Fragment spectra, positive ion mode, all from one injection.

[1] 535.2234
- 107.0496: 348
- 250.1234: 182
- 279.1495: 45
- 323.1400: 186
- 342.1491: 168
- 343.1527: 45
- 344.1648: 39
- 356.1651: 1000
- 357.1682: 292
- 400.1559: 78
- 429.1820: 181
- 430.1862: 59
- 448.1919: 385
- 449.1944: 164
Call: Tentative composition C33H31N2O5+. Retention 4.7 min.
Fragment ions: m/z 448.1919 C30H26NO3+ (C3H5NO2 lost); m/z 429.1820 C26H25N2O4+; m/z 400.1559 C25H22NO4+; m/z 356.1651 C24H22NO2+; m/z 342.1491 C23H20NO2+; m/z 323.1400 C19H19N2O3+; m/z 279.1495 C18H19N2O+; m/z 250.1234 C17H16NO+; m/z 107.0496 C7H7O+

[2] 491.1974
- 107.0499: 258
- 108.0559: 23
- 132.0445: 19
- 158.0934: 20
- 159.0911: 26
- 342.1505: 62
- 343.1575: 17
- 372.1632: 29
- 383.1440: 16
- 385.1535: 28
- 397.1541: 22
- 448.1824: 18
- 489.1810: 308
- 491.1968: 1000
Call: Fragments with one fitting formula: 158.0934 C6H12N3O2+, 132.0445 C8H6NO+, 107.0499 C7H7O+. Formula: undetermined. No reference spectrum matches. Retention 4.7 min.

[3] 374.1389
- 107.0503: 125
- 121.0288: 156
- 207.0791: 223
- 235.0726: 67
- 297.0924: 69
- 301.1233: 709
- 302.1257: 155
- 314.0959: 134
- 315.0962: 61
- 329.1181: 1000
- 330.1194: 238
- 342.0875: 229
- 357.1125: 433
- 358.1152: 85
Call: Neutral losses: NH3 to 357.1125, CH3NO to 329.1181. Formula: undetermined. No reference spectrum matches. Retention 3.9 min.

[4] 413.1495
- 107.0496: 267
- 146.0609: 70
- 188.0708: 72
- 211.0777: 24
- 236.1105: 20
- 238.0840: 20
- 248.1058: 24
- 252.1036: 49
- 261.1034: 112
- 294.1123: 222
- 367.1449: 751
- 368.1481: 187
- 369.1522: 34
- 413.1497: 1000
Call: C25H21N2O4+; most likely C25H20N2O4 as [M+H]+. No structure assigned. Retention 4.5 min.
Fragment ions: m/z 413.1497 precursor; m/z 367.1449 C24H19N2O2+ (CH2O2 lost); m/z 261.1034 C17H13N2O+; m/z 252.1036 C16H14NO2+; m/z 188.0708 C11H10NO2+; m/z 146.0609 C9H8NO+; m/z 107.0496 C7H7O+

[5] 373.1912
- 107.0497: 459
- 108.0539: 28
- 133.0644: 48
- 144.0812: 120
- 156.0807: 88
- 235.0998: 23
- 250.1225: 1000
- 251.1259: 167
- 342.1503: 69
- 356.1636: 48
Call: C24H25N2O2+; most likely C24H24N2O2 as [M+H]+. No structure assigned. Retention 4.5 min.

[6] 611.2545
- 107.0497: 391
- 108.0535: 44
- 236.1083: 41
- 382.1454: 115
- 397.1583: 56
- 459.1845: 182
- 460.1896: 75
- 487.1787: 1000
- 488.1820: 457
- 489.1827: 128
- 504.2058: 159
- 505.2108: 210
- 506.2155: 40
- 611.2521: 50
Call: Fragments with one fitting formula: 107.0497 C7H7O+. Candidate ion formulas, none certain: C31H39N4O7S+, score 0.16. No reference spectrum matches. Retention 4.6 min.

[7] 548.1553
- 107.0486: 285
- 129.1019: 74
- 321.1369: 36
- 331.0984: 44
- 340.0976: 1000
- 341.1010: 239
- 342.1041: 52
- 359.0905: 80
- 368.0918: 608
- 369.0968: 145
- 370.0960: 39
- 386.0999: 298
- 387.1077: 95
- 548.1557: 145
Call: Tentative composition C29H26NO10+. Retention 4.3 min.
Fragment ions: m/z 548.1557 precursor; m/z 387.1077 C20H19O8+; m/z 386.0999 C20H18O8+•; m/z 340.0976 C22H14NO3+; m/z 331.0984 C21H15O4+; m/z 107.0486 C7H7O+
Chance of each structure for C29H25NO10 [M+H]+: OCC1OC(OC23Oc4cc(O)cc(O)c4C2C2=Nc4ccccc4C2=C3c2ccc(O)cc2)C(O)C(O)C1O 0.15; something else 0.85

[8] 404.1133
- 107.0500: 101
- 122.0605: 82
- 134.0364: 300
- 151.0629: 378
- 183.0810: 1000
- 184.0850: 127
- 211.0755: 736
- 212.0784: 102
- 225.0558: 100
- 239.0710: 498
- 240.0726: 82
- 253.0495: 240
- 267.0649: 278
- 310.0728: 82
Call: Fragments with one fitting formula: 122.0605 C7H8NO+, 107.0500 C7H7O+. Formula: undetermined. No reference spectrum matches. Retention 3.8 min.

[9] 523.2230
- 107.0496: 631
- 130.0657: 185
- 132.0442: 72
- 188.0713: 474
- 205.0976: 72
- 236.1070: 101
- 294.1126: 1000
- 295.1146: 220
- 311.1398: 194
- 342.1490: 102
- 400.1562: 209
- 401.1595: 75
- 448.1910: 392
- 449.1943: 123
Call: Tentative composition C32H31N2O5+. Retention 4.6 min.
Fragment ions: m/z 448.1910 C30H26NO3+ (C2H5NO2 lost); m/z 400.1562 C25H22NO4+; m/z 342.1490 C23H20NO2+; m/z 311.1398 C18H19N2O3+; m/z 294.1126 C18H16NO3+; m/z 236.1070 C16H14NO+; m/z 205.0976 C11H13N2O2+; m/z 188.0713 C11H10NO2+; m/z 132.0442 C8H6NO+; m/z 130.0657 C9H8N+; m/z 107.0496 C7H7O+

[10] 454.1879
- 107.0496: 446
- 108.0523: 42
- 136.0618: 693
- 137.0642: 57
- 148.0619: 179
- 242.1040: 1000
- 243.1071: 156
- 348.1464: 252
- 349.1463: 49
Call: Fragments with one fitting formula: 148.0619 C6H6N5+, 136.0618 C5H6N5+, 107.0496 C7H7O+. Formula: undetermined. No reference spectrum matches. Retention 4.1 min.

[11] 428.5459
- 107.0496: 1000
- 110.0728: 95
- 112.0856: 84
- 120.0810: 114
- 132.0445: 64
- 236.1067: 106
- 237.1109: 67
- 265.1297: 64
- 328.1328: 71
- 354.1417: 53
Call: Fragments with one fitting formula: 132.0445 C8H6NO+, 120.0810 C8H10N+, 107.0496 C7H7O+. Formula: undetermined. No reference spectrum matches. Retention 4.3 min.

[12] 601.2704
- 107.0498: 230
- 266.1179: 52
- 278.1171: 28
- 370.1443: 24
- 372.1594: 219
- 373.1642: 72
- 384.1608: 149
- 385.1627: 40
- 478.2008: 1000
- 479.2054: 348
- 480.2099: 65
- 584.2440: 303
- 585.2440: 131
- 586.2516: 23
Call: Neutral losses: NH3 to 584.2440. Fragments with one fitting formula: 107.0498 C7H7O+. Candidate ion formulas, none certain: C30H41N4O7S+, score 0.16. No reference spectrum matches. Retention 4.7 min.

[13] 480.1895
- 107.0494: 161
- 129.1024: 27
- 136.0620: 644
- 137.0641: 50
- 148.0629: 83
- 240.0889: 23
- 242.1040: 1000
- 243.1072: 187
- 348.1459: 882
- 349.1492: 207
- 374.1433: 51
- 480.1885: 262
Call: Fragments with one fitting formula: 136.0620 C5H6N5+, 107.0494 C7H7O+. Formula: undetermined. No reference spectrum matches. Retention 4.3 min.

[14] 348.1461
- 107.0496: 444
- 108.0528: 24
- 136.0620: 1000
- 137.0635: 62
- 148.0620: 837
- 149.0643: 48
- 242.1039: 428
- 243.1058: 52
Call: C19H18N5O2+; most likely C19H17N5O2 as [M+H]+. No structure assigned. Retention 3.7 min.
Fragment ions: m/z 242.1039 C12H12N5O+; m/z 148.0620 C6H6N5+; m/z 136.0620 C5H6N5+; m/z 107.0496 C7H7O+

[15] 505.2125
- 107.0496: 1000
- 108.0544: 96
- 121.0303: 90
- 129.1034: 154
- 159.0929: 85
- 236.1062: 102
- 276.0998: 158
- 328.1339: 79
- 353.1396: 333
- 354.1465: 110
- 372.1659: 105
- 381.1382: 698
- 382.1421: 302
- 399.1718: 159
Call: Fragments with one fitting formula: 107.0496 C7H7O+. Formula: undetermined. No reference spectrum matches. Retention 4.4 min.

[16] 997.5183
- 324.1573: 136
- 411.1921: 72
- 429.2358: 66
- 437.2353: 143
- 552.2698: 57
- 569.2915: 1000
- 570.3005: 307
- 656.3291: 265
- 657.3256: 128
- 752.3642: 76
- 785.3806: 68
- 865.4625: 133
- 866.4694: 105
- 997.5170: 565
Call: Tentative composition C42H74N10NaO16+. This ion alone may not settle the call. Retention 3.6 min.
Fragment ions: m/z 997.5170 precursor; m/z 866.4694 C33H67N10NaO15+•; m/z 865.4625 C33H66N10NaO15+

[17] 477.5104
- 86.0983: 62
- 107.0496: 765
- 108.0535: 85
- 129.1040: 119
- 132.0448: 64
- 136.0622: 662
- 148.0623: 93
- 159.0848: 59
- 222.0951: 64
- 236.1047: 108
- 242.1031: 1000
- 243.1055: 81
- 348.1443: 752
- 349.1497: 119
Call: Fragments with one fitting formula: 148.0623 C6H6N5+, 136.0622 C5H6N5+, 107.0496 C7H7O+. Formula: undetermined. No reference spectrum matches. Retention 4.3 min.

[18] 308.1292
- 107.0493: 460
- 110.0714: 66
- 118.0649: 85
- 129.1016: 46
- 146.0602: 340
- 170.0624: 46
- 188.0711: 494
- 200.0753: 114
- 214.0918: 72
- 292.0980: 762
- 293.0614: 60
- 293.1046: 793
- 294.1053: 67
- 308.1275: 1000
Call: Fragments with one fitting formula: 146.0602 C9H8NO+, 110.0714 C5H8N3+, 107.0493 C7H7O+. Formula: undetermined. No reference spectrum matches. Retention 3.9 min.

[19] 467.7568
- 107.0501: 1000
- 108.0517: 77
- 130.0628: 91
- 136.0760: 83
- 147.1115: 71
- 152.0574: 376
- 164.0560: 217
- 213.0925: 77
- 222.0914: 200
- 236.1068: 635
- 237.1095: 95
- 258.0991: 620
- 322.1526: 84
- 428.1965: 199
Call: Fragments with one fitting formula: 136.0760 C8H10NO+, 107.0501 C7H7O+. Formula: undetermined. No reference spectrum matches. Retention 4.5 min.

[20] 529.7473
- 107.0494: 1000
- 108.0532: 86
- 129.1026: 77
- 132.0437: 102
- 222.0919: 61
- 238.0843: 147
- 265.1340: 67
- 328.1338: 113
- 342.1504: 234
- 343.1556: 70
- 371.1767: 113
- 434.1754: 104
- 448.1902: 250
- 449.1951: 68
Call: Fragments with one fitting formula: 129.1026 C6H13N2O+, 107.0494 C7H7O+. Formula: undetermined. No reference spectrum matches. Retention 4.5 min.

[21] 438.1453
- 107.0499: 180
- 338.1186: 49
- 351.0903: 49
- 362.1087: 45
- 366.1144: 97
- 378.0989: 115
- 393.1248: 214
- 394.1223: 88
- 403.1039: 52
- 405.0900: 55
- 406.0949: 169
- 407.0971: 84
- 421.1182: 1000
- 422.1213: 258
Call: Neutral losses: CH3NO to 393.1248. Fragments with one fitting formula: 107.0499 C7H7O+. Formula: undetermined. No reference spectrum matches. Retention 4.7 min.

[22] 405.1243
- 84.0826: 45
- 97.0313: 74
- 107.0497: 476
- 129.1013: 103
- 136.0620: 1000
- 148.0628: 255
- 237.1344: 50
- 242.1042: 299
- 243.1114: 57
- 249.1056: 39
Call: Fragments with one fitting formula: 148.0628 C6H6N5+, 136.0620 C5H6N5+, 107.0497 C7H7O+. Formula: undetermined. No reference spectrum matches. Retention 3.7 min.

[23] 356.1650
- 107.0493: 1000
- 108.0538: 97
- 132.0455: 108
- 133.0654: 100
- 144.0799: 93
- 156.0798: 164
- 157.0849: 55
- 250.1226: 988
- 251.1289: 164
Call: Tentative composition C24H22NO2+. Retention 4.6 min.
Fragment ions: m/z 250.1226 C17H16NO+; m/z 133.0654 C9H9O+; m/z 132.0455 C8H6NO+; m/z 107.0493 C7H7O+
Chance of each structure for C24H21NO2 [M+H]+: Oc1ccccc1CN1CCc2ccccc2C12C=Cc1ccccc1O2 0.11; something else 0.89

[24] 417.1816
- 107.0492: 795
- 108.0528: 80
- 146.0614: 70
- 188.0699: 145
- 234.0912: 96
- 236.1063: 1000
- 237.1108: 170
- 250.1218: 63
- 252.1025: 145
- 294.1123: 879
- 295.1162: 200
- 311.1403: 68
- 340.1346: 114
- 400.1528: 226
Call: C25H25N2O4+; most likely C25H24N2O4 as [M+H]+. No structure assigned. Retention 4.3 min.

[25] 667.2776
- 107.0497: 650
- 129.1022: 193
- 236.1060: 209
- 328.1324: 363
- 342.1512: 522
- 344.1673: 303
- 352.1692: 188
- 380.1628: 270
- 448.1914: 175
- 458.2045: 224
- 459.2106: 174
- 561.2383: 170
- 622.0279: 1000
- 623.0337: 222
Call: Fragments with one fitting formula: 129.1022 C6H13N2O+, 107.0497 C7H7O+. Formula: undetermined. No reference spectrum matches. Retention 4.6 min.

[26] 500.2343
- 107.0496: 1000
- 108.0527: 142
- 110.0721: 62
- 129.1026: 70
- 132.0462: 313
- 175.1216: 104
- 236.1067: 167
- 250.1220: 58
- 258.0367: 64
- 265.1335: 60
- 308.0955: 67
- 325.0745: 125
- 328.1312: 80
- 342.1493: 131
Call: Fragments with one fitting formula: 129.1026 C6H13N2O+, 110.0721 C5H8N3+, 107.0496 C7H7O+. Formula: undetermined. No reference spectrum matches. Retention 4.5 min.

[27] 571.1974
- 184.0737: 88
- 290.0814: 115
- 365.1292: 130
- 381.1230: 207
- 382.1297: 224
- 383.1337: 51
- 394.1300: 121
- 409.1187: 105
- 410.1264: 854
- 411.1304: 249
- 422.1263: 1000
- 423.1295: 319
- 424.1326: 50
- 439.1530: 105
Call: Formula: undetermined. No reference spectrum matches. Retention 4.6 min.

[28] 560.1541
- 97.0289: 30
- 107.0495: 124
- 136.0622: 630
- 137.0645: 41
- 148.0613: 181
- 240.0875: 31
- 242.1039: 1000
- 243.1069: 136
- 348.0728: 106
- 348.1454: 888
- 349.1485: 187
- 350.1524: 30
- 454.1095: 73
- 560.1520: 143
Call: Fragments with one fitting formula: 148.0613 C5H10NO4+, 136.0622 C5H6N5+, 107.0495 C7H7O+. Formula: undetermined. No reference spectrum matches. Retention 3.8 min.

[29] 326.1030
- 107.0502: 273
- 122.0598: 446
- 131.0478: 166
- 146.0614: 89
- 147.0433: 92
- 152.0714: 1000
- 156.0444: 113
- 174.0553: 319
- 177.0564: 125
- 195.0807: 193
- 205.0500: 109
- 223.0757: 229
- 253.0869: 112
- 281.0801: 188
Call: Tentative composition C18H16NO5+. Retention 4.1 min.
Fragment ions: m/z 253.0869 C16H13O3+ (C2H3NO2 lost); m/z 223.0757 C15H11O2+; m/z 205.0500 C11H9O4+; m/z 195.0807 C14H11O+; m/z 174.0553 C10H8NO2+; m/z 156.0444 C10H6NO+; m/z 152.0714 C8H10NO2+; m/z 146.0614 C9H8NO+; m/z 122.0598 C7H8NO+; m/z 107.0502 C7H7O+

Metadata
Source given for the study: food metagenome
Mass spectrometer: maXis
Setting: solid material, frozen
Extract: ethanol-water (19:1)
Method: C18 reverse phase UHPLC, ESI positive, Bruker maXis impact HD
Food category: food_source_plant
Material: Bamboo_shoots_cooked_fat_added_in_cooking
Data set: GFOP - Food - Beverage - Data set 1
Repository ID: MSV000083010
